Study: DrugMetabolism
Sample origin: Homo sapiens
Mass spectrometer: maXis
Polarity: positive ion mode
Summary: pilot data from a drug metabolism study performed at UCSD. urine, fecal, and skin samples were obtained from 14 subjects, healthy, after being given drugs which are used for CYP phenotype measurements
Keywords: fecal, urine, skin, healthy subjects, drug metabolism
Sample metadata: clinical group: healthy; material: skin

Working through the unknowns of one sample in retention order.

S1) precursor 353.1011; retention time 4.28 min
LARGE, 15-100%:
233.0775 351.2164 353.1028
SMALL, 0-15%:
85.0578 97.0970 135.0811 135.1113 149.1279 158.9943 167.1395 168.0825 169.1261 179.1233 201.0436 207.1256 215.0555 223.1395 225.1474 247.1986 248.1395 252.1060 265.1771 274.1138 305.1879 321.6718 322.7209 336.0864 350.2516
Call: C18H18NaO6+; most likely C18H18O6 as [M+Na]+. No structure assigned. This scan alone may not settle the call. Confidence 0.91.
Candidates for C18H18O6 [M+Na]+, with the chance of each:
- 4-(2-hydroxybenzoyl)oxybutyl 2-hydroxybenzoate, O=C(OCCCCOC(=O)c1ccccc1O)c1ccccc1O (in silico) (14%)
- 3-(2-hydroxybenzoyl)oxybutyl 2-hydroxybenzoate, CC(CCOC(=O)c1ccccc1O)OC(=O)c1ccccc1O (5%)
- not listed (81%)

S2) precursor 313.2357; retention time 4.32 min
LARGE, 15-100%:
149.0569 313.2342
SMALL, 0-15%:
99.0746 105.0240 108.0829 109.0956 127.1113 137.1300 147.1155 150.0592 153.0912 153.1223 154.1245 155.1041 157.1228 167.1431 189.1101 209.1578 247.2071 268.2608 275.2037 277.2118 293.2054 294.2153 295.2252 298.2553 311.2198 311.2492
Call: The ion is C18H33O4+. This scan alone may not settle the call.

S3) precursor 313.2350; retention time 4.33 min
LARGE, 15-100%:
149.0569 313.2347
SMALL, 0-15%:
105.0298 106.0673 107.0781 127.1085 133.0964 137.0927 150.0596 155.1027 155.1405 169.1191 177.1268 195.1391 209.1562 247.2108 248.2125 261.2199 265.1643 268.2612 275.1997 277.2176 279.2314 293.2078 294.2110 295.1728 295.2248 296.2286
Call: The ion is C18H33O4+. This scan alone may not settle the call.

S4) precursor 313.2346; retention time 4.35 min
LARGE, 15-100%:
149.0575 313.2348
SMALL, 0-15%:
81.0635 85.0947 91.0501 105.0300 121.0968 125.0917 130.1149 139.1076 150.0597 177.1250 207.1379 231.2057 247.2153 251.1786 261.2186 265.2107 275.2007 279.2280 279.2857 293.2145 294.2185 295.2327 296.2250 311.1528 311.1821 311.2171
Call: C18H33O4+; most likely C18H32O4 as [M+H]+. No structure assigned. This scan alone may not settle the call. Confidence 0.76.

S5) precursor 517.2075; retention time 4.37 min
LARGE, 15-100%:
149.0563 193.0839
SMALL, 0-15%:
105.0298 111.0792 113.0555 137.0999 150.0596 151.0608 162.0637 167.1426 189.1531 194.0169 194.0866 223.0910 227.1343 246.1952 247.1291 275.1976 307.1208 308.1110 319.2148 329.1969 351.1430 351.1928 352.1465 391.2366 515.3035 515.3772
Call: Ion formula probably C27H33O10+. Another ion of the same compound would help confirm this. Some main peaks are unassigned, so the spectrum may be mixed.

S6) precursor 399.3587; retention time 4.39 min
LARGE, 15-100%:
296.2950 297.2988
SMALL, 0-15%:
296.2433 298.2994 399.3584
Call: [M+H]+ of C23H46N2O3; probably pendecamaine, CCCCCCCCCCCCCCCC(=O)NCCC[N+](C)(C)CC(=O)[O-] or a near isomer. Likely class: Carboxylic acids and derivatives. Confidence 0.80.
Candidates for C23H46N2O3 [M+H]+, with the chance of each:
- pendecamaine, CCCCCCCCCCCCCCCC(=O)NCCC[N+](C)(C)CC(=O)[O-] (80%)
- not listed (20%)

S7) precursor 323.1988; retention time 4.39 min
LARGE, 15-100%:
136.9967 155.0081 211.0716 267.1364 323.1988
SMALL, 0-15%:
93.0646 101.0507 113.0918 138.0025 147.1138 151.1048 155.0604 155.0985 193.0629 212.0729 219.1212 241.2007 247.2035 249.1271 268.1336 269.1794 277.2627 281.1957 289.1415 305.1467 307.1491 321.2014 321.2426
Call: C15H32O5P+; most likely C15H31O5P as [M+H]+. No structure assigned. This scan alone may not settle the call. Confidence 0.74.

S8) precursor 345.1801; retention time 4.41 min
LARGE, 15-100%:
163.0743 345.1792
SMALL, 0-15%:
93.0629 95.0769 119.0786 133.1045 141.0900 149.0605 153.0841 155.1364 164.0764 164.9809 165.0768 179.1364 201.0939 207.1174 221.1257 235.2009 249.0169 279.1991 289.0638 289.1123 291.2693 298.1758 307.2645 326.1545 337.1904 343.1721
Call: Peaks explained: 207.1174 C16H15+, 163.0743 C10H11O2+. Ion formula probably C19H25N2O4+. Confidence 0.54.

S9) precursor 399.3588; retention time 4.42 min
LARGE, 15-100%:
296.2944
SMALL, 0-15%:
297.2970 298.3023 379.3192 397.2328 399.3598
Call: [M+H]+ of C23H46N2O3; probably pendecamaine, CCCCCCCCCCCCCCCC(=O)NCCC[N+](C)(C)CC(=O)[O-] or a near isomer. Likely class: Carboxylic acids and derivatives. Confidence 0.80.
Candidates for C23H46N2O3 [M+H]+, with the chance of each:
- pendecamaine, CCCCCCCCCCCCCCCC(=O)NCCC[N+](C)(C)CC(=O)[O-] (80%)
- not listed (20%)

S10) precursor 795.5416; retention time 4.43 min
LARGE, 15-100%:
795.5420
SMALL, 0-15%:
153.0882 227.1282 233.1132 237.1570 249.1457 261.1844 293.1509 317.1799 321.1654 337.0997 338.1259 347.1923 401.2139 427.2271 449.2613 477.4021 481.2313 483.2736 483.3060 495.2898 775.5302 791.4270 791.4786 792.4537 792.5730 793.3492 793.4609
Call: The ion is C39H80NaO14+. Another ion of the same compound would help confirm this.

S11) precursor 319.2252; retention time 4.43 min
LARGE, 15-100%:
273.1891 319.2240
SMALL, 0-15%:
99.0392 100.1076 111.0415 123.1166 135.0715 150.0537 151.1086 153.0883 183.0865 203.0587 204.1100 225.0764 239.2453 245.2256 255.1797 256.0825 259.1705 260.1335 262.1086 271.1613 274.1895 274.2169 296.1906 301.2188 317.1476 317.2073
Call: Ion formula probably C20H31O3+. This scan alone may not settle the call.

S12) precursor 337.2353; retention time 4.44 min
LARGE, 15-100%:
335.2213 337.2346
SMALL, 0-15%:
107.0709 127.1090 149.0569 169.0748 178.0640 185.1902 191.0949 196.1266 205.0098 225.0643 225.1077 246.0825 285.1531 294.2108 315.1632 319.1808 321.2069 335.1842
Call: Ion formula probably C18H34NaO4+. This scan alone may not settle the call.

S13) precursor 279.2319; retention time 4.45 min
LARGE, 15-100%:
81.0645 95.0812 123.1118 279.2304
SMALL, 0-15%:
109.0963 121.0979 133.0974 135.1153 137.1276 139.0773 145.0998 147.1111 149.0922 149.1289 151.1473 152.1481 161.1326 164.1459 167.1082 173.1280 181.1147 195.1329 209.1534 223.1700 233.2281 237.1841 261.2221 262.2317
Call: Main product ions: 223.1700 C14H23O2+, 151.1473 C11H19+. The ion is C18H31O2+. Some main peaks are unassigned, so the spectrum may be mixed.

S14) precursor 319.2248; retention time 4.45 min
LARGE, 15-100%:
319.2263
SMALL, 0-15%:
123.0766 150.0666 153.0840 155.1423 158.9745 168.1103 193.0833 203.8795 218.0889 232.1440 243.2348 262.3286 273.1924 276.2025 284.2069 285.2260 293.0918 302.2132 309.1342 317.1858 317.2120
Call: Ion formula probably C18H32NaO3+. This scan alone may not settle the call.

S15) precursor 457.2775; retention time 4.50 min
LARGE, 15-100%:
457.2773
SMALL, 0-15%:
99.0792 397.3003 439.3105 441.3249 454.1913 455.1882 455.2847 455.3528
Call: Ion formula probably C22H42NaO8+. Another ion of the same compound would help confirm this.

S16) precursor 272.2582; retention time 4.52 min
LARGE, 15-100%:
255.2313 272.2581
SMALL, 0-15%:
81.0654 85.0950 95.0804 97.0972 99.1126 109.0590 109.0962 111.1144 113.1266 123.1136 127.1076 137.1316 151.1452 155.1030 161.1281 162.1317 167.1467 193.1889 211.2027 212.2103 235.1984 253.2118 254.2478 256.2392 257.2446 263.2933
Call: Assigned ions: 255.2313 C16H31O2+, 254.2478 C16H32NO+. Tentatively Myristoyl Ethanolamide, CCCCCCCCCCCCCC(=O)NCCO or a related isomer (C16H33NO2, [M+H]+). Confidence 0.58.
Candidates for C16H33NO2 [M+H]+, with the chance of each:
- Myristoyl Ethanolamide, CCCCCCCCCCCCCC(=O)NCCO (43%)
- not listed (57%)

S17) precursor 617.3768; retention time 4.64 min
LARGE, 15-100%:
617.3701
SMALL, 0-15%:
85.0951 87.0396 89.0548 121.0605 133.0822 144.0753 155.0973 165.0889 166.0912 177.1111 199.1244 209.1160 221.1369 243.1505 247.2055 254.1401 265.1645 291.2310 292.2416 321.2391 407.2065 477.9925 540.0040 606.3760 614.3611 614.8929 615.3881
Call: Fragments: 321.2391 C20H33O3+, 291.2310 C19H31O2+, 247.2055 C17H27O+, 221.1369 C10H21O5+, 177.1111 C8H17O4+, 165.0889 C10H13O2+. Ion formula probably C28H57O14+.

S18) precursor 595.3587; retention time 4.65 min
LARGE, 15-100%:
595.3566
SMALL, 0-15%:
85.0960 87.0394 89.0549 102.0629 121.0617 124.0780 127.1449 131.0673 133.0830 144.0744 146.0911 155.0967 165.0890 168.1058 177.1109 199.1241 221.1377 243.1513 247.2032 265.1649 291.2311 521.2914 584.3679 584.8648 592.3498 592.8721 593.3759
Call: Small ions: 144.0744 C5H10N3O2+.

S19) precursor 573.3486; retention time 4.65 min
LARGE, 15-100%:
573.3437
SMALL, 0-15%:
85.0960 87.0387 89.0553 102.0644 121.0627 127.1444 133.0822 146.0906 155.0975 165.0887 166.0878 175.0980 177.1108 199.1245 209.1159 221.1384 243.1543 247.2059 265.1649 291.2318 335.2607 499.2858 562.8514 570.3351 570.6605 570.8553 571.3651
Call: Small ions: 102.0644 C3H8N3O+.
